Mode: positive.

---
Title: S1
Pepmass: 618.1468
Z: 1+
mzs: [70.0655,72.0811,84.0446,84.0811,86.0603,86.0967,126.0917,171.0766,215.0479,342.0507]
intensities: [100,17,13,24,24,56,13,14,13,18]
Ranked ion formulas (unconfirmed): C20H34N3O15P2+ (96% of fragment height). Fragments with one fitting formula: 171.0766 C7H11N2O3+, 126.0917 C7H12NO+, 86.0967 C5H12N+, 86.0603 C4H8NO+, 84.0811 C5H10N+, 84.0446 C4H6NO+, 72.0811 C4H10N+, 70.0655 C4H8N+. Often a marker: 86.0967 (leucine or isoleucine immonium), 84.0811 (lysine or pipecolate immonium), 70.0655 (proline immonium); isomers are possible. Retention 266 s.

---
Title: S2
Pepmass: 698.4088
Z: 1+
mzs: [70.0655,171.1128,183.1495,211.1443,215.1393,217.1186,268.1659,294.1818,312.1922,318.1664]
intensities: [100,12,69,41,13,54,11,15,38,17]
C32H56N7O10+; most likely C32H55N7O10 as [M+H]+. No structure assigned. Retention 266 s.
Peak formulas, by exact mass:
- 294.1818 C15H24N3O3+
- 268.1659 C13H22N3O3+
- 217.1186 C9H17N2O4+
- 215.1393 C10H19N2O3+
- 211.1443 C11H19N2O2+
- 183.1495 C10H19N2O+
- 171.1128 C8H15N2O2+
- 70.0655 C4H8N+

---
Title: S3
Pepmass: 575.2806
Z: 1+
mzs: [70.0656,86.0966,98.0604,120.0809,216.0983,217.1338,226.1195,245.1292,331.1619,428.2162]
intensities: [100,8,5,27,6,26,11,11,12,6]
[M+H]+ of C27H38N6O8; probably NC(=O)CCC(NC(=O)C1CCCN1C(=O)C1CCCN1C(=O)C(N)Cc1ccccc1)C(=O)NC(CO)C(=O)O or a near isomer. Likely class: Polypeptides. Retention 268 s.
Peak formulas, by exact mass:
- 331.1619 C13H23N4O6+
- 245.1292 C14H17N2O2+
- 226.1195 C10H16N3O3+
- 217.1338 C13H17N2O+
- 216.0983 C8H14N3O4+
- 120.0809 C8H10N+
- 98.0604 C5H8NO+
- 86.0966 C5H12N+
- 70.0656 C4H8N+
Candidates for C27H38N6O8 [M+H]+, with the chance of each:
- NC(=O)CCC(NC(=O)C1CCCN1C(=O)C1CCCN1C(=O)C(N)Cc1ccccc1)C(=O)NC(CO)C(=O)O, p=0.73
- something else, p=0.27

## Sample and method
Source given for the study: 818|Bacteroides thetaiotaomicron
Acquired on: Q Exactive
Preparation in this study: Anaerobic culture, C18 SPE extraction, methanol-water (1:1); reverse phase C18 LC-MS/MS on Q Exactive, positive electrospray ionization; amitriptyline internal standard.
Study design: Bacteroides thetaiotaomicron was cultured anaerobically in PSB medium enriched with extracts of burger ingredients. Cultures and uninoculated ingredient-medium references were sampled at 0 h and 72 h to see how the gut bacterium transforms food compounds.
Run details: method: C18 reverse phase, positive mode, Q Exactive; medium: PSB; extract: C18 SPE, methanol-water (1:1); treatment: Beef extract; time: 72 h
Data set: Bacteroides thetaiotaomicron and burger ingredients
